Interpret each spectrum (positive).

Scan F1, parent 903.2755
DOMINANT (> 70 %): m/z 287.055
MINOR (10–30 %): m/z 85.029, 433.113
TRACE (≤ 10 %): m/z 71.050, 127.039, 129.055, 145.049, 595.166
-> [M+H]+ of C39H50O24; a weak lead is CC1OC(OCC2OC(OC3C(Oc4c(-c5ccc(O)cc5)oc5cc(OC6OC(C)C(O)C(O)C6O)cc(O)c5c4=O)OC(CO)C(O)C3O)C(O)C(O)C2O)C(O)C(O)C1O or something close to it. Estimated probability 0.53. tR 221 s.
Structure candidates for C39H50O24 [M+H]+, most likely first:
- 13% CC1OC(Oc2c(-c3ccc(O)cc3)oc3cc(OC4OC(C)C(O)C(O)C4OC4OC(CO)C(O)C(O)C4OC4OC(CO)C(O)C(O)C4O)cc(O)c3c2=O)C(O)C(O)C1O
- 8% CC1OC(OCC2OC(OC3C(Oc4c(-c5ccc(O)cc5)oc5cc(OC6OC(C)C(O)C(O)C6O)cc(O)c5c4=O)OC(CO)C(O)C3O)C(O)C(O)C2O)C(O)C(O)C1O
- 7% CC1OC(OC2C(O)C(C)OC(Oc3cc(O)c4c(=O)c(OC5OC(COC6OC(CO)C(O)C(O)C6O)C(O)C(O)C5O)c(-c5ccc(O)cc5)oc4c3)C2O)C(O)C(O)C1O
- 4% CC1OC(Oc2cc(O)c3c(=O)c(OC4OC(C)C(OC5OC(CO)C(O)C(O)C5O)C(O)C4O)c(-c4ccc(O)cc4)oc3c2)C(O)C(O)C1OC1OC(CO)C(O)C(O)C1O
- 68% not listed
Annotated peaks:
- m/z 433.113 C21H21O10+
- m/z 287.055 C15H11O6+
- m/z 129.055 C6H9O3+
- m/z 85.029 C4H5O2+
- m/z 71.050 C4H7O+

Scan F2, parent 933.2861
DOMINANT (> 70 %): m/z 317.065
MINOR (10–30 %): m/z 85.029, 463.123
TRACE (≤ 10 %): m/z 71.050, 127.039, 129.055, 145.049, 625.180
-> Likely formula C40H52O25 ([M+H]+, ion C40H53O25+). Likely class: Flavonoids. Estimated probability 0.99. tR 223 s.
Structure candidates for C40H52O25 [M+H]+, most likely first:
- 4% COc1cc(-c2oc3cc(OC4OC(C)C(O)C(O)C4O)cc(O)c3c(=O)c2OC2OC(COC3OC(CO)C(O)C(O)C3O)C(O)C(O)C2OC2OC(C)C(O)C(O)C2O)ccc1O (in silico)
- 4% COc1cc(-c2oc3cc(OC4OC(C)C(O)C(O)C4O)cc(O)c3c(=O)c2OC2OC(COC3OC(C)C(O)C(O)C3O)C(O)C(O)C2OC2OC(CO)C(O)C(O)C2O)ccc1O (in silico)
- 3% COc1cc(-c2oc3cc(OC4OC(CO)C(O)C(O)C4O)cc(O)c3c(=O)c2OC2OC(COC3OC(C)C(O)C(O)C3O)C(O)C(O)C2OC2OC(C)C(O)C(O)C2O)ccc1O
- 89% not listed
Annotated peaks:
- m/z 463.123 C22H23O11+
- m/z 317.065 C16H13O7+
- m/z 129.055 C6H9O3+
- m/z 85.029 C4H5O2+
- m/z 71.050 C4H7O+

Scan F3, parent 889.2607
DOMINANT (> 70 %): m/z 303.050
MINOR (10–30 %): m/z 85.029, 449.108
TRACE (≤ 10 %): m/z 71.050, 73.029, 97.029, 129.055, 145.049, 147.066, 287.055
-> [M+H]+ of C38H48O24; a weak lead is CC1OC(OCC2OC(Oc3c(-c4ccc(O)c(O)c4)oc4cc(OC5OC(C)C(O)C(O)C5O)cc(O)c4c3=O)C(OC3OCC(O)C(O)C3O)C(O)C2O)C(O)C(O)C1O or something close to it. Estimated probability 0.52. tR 227 s.
Annotated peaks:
- m/z 449.108 C21H21O11+
- m/z 303.050 C15H11O7+
- m/z 129.055 C6H9O3+
- m/z 85.029 C4H5O2+

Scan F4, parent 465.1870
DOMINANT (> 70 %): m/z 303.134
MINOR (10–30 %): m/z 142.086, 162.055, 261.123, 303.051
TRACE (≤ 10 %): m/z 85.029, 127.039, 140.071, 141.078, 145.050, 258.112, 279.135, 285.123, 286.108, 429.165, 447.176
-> Precursor loses C6H10O5 to 303.134. Candidate ion formulas, none certain: C22H29N2O9+ 0.64. The first would be C22H28N2O9 as [M+H]+. Under C22H29N2O9+: fragments: 447.176 C22H27N2O8+, 303.134 C16H19N2O4+, 303.051 C15H11O7+, 286.108 C16H16NO4+, 279.135 C14H19N2O4+, 261.123 C14H17N2O3+, 162.055 C9H8NO2+, 142.086 C7H12NO2+, 140.071 C7H10NO2+, 85.029 C4H5O2+. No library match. tR 229 s.

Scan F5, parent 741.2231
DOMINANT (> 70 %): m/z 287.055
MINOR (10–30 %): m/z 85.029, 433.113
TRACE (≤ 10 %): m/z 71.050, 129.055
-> [M+H]+ of C33H40O19; a weak lead is CC1OC(Oc2c(-c3ccc(O)cc3)oc3cc(OC4OC(CO)C(O)C(O)C4OC4OC(C)C(O)C(O)C4O)cc(O)c3c2=O)C(O)C(O)C1O or something close to it. Estimated probability 0.53. tR 231 s.
Structure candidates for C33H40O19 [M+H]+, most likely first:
- 16% Kaempferol-3-Glucoside-2''-Rhamnoside-7-Rhamnoside, CC1OC(Oc2cc(O)c3c(=O)c(OC4OC(CO)C(O)C(O)C4OC4OC(C)C(O)C(O)C4O)c(-c4ccc(O)cc4)oc3c2)C(O)C(O)C1O
- 10% CC1OC(Oc2cc(O)c3c(=O)c(OC4OC(C)C(O)C(O)C4OC4OC(CO)C(O)C(O)C4O)c(-c4ccc(O)cc4)oc3c2)C(O)C(O)C1O
- 9% CC1OC(Oc2c(-c3ccc(O)cc3)oc3cc(OC4OC(CO)C(O)C(O)C4OC4OC(C)C(O)C(O)C4O)cc(O)c3c2=O)C(O)C(O)C1O
- 8% CC1OC(Oc2cc(O)c3c(=O)c(OC4OC(C)C(OC5OC(CO)C(O)C(O)C5O)C(O)C4O)c(-c4ccc(O)cc4)oc3c2)C(O)C(O)C1O
- 57% not listed
Annotated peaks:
- m/z 433.113 C21H21O10+
- m/z 287.055 C15H11O6+
- m/z 129.055 C6H9O3+
- m/z 85.029 C4H5O2+
- m/z 71.050 C4H7O+

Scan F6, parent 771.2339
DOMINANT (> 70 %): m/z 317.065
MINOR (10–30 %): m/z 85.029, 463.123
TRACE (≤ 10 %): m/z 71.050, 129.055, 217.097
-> [M+H]+ of C34H42O20; a weak lead is COc1cc(-c2oc3cc(OC4OC(COC5OC(C)C(O)C(O)C5O)C(O)C(O)C4O)cc(O)c3c(=O)c2OC2OC(C)C(O)C(O)C2O)ccc1O or something close to it. Estimated probability 0.52. tR 233 s.
Annotated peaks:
- m/z 463.123 C22H23O11+
- m/z 317.065 C16H13O7+
- m/z 129.055 C6H9O3+
- m/z 85.029 C4H5O2+
- m/z 71.050 C4H7O+

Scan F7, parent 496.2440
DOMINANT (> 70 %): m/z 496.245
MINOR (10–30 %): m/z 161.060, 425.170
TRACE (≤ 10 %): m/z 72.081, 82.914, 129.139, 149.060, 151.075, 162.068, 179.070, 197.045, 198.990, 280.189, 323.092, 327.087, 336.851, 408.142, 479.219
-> Tentative composition C27H34N3O6+. Estimated probability 0.59. tR 241 s.
Structure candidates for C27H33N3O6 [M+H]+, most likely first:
- 34% COc1cc2cc(OC)c1C=CC(=O)NCCCCNCCCNC(=O)C=Cc1ccc(O)c(c1)O2
- 12% COc1ccc2cc1Oc1cc(cc(OC)c1O)C=CC(=O)NCCCCNCCCNC(=O)C=C2
- 54% not listed
Annotated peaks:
- m/z 496.245 C27H34N3O6+ (precursor)
- m/z 479.219 C27H31N2O6+ loss of NH3
- m/z 425.170 C23H25N2O6+ loss of C4H9N
- m/z 327.087 C18H15O6+ loss of C9H19N3
- m/z 323.092 C19H15O5+ loss of C8H19N3O
- m/z 197.045 C9H9O5+
- m/z 179.070 C10H11O3+
- m/z 162.068 C10H10O2+•
- m/z 161.060 C10H9O2+
- m/z 151.075 C9H11O2+
- m/z 149.060 C9H9O2+
- m/z 129.139 C7H17N2+
- m/z 72.081 C4H10N+

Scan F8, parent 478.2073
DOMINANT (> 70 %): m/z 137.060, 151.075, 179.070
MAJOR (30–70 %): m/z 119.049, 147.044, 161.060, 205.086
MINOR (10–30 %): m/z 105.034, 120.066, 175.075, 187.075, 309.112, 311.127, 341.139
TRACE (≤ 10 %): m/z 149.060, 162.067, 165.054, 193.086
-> Tentative composition C24H32NO9+. Estimated probability 0.78. tR 243 s.
Annotated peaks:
- m/z 341.139 C20H21O5+ loss of C4H11NO4
- m/z 311.127 C19H19O4+ loss of C5H13NO5
- m/z 205.086 C12H13O3+
- m/z 193.086 C11H13O3+
- m/z 187.075 C12H11O2+
- m/z 179.070 C10H11O3+
- m/z 175.075 C11H11O2+
- m/z 165.054 C9H9O3+
- m/z 161.060 C10H9O2+
- m/z 151.075 C9H11O2+
- m/z 149.060 C9H9O2+
- m/z 147.044 C9H7O2+
- m/z 137.060 C8H9O2+
- m/z 120.066 C4H10NO3+
- m/z 119.049 C8H7O+
- m/z 105.034 C7H5O+

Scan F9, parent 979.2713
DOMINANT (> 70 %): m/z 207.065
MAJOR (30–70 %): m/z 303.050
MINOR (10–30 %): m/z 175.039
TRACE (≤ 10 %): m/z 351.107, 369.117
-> [M+H]+ of C44H50O25; a weak lead is COc1cc(C=CC(=O)OCC2OC(OC3C(Oc4c(-c5ccc(O)c(O)c5)oc5cc(OC6OC(C)C(O)C(O)C6O)cc(O)c5c4=O)OC(CO)C(O)C3O)C(O)C(O)C2O)cc(OC)c1O or something close to it. Estimated probability 0.52. tR 244 s.
Annotated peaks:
- m/z 369.117 C17H21O9+
- m/z 351.107 C17H19O8+
- m/z 303.050 C15H11O7+
- m/z 207.065 C11H11O4+
- m/z 175.039 C10H7O3+

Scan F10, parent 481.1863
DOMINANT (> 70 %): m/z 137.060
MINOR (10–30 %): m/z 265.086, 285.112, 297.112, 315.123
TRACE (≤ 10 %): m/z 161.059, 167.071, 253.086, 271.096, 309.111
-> Tentative composition C27H29O8+. Estimated probability 0.86. tR 248 s.
Annotated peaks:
- m/z 315.123 C18H19O5+ loss of C9H10O3
- m/z 297.112 C18H17O4+ loss of C9H12O4
- m/z 285.112 C17H17O4+ loss of C10H12O4
- m/z 271.096 C16H15O4+
- m/z 265.086 C17H13O3+
- m/z 137.060 C8H9O2+

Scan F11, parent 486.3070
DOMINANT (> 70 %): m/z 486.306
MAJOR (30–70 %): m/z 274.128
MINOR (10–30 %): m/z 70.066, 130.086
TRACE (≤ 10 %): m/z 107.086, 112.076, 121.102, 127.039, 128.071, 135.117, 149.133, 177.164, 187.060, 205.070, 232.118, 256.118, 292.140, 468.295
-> Tentative composition C25H44NO8+. Estimated probability 0.81. tR 261 s.
Annotated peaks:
- m/z 486.306 C25H44NO8+ (precursor)
- m/z 468.295 C25H42NO7+ loss of H2O
- m/z 292.140 C12H22NO7+ loss of C13H22O
- m/z 274.128 C12H20NO6+
- m/z 256.118 C12H18NO5+
- m/z 232.118 C10H18NO5+
- m/z 205.070 C8H13O6+
- m/z 187.060 C8H11O5+
- m/z 177.164 C13H21+
- m/z 149.133 C11H17+
- m/z 135.117 C10H15+
- m/z 130.086 C6H12NO2+
- m/z 128.071 C6H10NO2+
- m/z 127.039 C6H7O3+
- m/z 121.102 C9H13+
- m/z 112.076 C6H10NO+
- m/z 107.086 C8H11+
- m/z 70.066 C4H8N+

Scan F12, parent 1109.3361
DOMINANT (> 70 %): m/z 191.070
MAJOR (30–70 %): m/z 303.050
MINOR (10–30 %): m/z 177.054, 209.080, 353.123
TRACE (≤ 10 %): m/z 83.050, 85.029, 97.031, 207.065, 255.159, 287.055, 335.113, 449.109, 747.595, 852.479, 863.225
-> Tentative composition C50H61O28+. Estimated probability 0.79. tR 263 s.
Annotated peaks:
- m/z 353.123 C17H21O8+
- m/z 335.113 C17H19O7+
- m/z 303.050 C15H11O7+
- m/z 287.055 C15H11O6+
- m/z 209.080 C11H13O4+
- m/z 207.065 C11H11O4+
- m/z 191.070 C11H11O3+
- m/z 177.054 C10H9O3+

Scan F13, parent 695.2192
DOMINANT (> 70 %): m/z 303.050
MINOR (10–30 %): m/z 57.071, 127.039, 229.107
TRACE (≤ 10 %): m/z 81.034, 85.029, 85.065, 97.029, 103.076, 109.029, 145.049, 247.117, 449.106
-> [M+H]+ of C32H38O17; a weak lead is CCC(C)C(=O)OC1C(O)C(C)OC(Oc2cc(O)c3c(=O)c(OC4OC(CO)C(O)C(O)C4O)c(-c4ccc(O)c(O)c4)oc3c2)C1O or something close to it. Estimated probability 0.50. tR 264 s.
Annotated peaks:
- m/z 303.050 C15H11O7+
- m/z 247.117 C11H19O6+
- m/z 229.107 C11H17O5+
- m/z 145.049 C6H9O4+
- m/z 127.039 C6H7O3+
- m/z 109.029 C6H5O2+
- m/z 97.029 C5H5O2+
- m/z 85.065 C5H9O+
- m/z 57.071 C4H9+

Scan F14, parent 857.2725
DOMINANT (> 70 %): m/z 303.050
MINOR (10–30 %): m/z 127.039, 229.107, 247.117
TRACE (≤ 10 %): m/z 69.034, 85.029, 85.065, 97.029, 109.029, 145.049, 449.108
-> [M+H]+ of C38H48O22; a weak lead is CCC(C)C(=O)OC1C(Oc2cc(O)c3c(=O)c(OC4OC(CO)C(O)C(O)C4O)c(-c4ccc(O)c(O)c4)oc3c2)OC(C)C(O)C1OC1OC(CO)C(O)C(O)C1O or something close to it. Estimated probability 0.51. tR 264 s.
Annotated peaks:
- m/z 449.108 C21H21O11+
- m/z 303.050 C15H11O7+
- m/z 229.107 C11H17O5+
- m/z 145.049 C6H9O4+
- m/z 127.039 C6H7O3+
- m/z 109.029 C6H5O2+
- m/z 97.029 C5H5O2+
- m/z 85.065 C5H9O+
- m/z 85.029 C4H5O2+

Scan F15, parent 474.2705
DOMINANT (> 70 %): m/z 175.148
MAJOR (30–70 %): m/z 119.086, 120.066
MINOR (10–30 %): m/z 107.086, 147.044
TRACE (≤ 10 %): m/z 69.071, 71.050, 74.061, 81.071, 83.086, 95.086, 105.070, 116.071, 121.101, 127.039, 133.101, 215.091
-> Tentative composition C23H40NO9+. Estimated probability 0.59. tR 264 s.
Annotated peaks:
- m/z 175.148 C13H19+
- m/z 147.044 C9H7O2+
- m/z 133.101 C10H13+
- m/z 119.086 C9H11+
- m/z 107.086 C8H11+
- m/z 105.070 C8H9+
- m/z 95.086 C7H11+
- m/z 81.071 C6H9+
- m/z 69.071 C5H9+

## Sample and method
Sample origin: Lathyrus latifolius
Instrument: Orbitrap Fusion
Setting: botanical garden, adult live plants
Study: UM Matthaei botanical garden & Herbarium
Keywords: Plant peptides
